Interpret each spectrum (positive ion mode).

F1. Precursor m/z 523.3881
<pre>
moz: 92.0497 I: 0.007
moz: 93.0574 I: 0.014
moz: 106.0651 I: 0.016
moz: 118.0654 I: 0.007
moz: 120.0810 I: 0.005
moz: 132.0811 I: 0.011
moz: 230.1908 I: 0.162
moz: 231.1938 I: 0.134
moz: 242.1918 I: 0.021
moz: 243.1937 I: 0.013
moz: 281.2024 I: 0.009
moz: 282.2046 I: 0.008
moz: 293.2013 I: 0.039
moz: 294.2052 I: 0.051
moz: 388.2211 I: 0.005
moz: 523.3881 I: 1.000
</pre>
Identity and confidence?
Fragments with one fitting formula: 132.0811 C9H10N+, 106.0651 C7H8N+. Eluted at 7.0 min.

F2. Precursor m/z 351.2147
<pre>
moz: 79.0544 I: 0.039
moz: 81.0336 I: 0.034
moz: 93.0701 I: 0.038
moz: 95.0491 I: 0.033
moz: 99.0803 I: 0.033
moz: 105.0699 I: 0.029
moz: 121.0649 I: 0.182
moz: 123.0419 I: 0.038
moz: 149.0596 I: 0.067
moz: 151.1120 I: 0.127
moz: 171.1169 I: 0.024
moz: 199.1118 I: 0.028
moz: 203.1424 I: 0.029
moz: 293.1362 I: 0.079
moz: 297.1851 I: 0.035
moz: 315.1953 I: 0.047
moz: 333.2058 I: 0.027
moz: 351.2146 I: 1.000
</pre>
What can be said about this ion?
Tentative formulas, best first: C18H32NaO5+ (score 0.11, explains 78%). Fragments with one fitting formula: 171.1169 C13H15+, 151.1120 C10H15O+, 121.0649 C8H9O+, 105.0699 C8H9+, 99.0803 C6H11O+, 95.0491 C6H7O+, 93.0701 C7H9+, 81.0336 C5H5O+, 79.0544 C6H7+. Eluted at 7.1 min.

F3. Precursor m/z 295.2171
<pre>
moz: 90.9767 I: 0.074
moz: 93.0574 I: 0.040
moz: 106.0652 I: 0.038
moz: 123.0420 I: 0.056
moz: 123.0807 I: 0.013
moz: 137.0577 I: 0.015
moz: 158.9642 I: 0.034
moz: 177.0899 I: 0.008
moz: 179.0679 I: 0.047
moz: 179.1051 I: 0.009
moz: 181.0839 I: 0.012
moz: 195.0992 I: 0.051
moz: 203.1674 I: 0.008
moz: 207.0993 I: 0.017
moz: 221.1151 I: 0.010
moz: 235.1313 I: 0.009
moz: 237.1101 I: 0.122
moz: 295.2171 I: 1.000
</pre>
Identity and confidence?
Fragments with one fitting formula: 106.0652 C7H8N+. Eluted at 7.1 min.

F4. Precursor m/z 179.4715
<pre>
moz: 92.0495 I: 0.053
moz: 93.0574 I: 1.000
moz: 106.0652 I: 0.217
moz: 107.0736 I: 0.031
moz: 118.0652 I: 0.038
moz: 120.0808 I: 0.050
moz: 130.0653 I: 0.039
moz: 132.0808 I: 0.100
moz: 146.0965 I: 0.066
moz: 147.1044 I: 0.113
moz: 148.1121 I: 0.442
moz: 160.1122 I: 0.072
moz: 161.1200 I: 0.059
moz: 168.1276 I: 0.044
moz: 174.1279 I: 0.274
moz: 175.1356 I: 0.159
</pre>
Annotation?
No confident match or formula. Eluted at 7.1 min.

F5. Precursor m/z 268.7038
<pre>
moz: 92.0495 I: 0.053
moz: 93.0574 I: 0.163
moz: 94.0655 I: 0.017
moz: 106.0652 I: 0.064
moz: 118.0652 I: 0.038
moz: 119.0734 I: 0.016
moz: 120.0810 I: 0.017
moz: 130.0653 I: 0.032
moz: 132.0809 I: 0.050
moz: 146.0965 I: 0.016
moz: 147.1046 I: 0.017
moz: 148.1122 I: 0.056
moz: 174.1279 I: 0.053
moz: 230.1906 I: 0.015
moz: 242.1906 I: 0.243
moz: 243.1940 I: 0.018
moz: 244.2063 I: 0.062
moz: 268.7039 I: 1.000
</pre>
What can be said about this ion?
Unassigned. Eluted at 7.1 min.

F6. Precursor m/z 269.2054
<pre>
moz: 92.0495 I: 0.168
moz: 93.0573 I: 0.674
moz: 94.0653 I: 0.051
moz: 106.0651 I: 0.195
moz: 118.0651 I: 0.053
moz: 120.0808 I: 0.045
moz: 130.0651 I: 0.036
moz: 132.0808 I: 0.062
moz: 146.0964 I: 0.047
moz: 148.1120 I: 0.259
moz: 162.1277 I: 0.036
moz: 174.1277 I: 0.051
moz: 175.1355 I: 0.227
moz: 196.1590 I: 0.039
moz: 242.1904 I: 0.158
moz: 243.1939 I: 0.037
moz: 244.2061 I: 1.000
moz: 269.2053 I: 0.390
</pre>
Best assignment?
Fragments with one fitting formula: 94.0653 C6H8N+. Eluted at 7.1 min.

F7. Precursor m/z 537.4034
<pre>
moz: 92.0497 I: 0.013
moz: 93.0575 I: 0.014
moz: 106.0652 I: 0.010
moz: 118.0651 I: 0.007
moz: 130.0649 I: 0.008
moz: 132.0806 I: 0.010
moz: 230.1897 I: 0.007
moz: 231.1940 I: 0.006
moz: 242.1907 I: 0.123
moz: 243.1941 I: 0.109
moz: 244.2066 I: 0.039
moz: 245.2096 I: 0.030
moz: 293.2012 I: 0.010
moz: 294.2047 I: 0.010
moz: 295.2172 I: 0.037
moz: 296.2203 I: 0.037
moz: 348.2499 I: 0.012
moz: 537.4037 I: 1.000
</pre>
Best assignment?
Fragments with one fitting formula: 132.0806 C9H10N+, 130.0649 C9H8N+, 118.0651 C8H8N+, 106.0652 C7H8N+, 92.0497 C6H6N+. Eluted at 7.1 min.

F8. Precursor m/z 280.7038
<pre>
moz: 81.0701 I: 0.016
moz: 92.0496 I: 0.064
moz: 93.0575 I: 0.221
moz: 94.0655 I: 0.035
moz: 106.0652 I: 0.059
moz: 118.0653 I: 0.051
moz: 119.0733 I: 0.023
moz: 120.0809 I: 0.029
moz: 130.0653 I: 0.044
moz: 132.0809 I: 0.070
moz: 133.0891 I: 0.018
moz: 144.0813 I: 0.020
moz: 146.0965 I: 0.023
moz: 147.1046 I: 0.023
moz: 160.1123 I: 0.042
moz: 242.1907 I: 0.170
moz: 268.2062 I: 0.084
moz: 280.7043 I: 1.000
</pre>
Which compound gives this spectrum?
Not annotated. Eluted at 7.2 min.

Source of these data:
Source given for the study: Coral
Mass spectrometer: Q Exactive
Study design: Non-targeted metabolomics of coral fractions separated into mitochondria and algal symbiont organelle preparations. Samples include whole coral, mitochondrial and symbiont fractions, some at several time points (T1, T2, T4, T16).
Dataset: Coral Organelles
Accession: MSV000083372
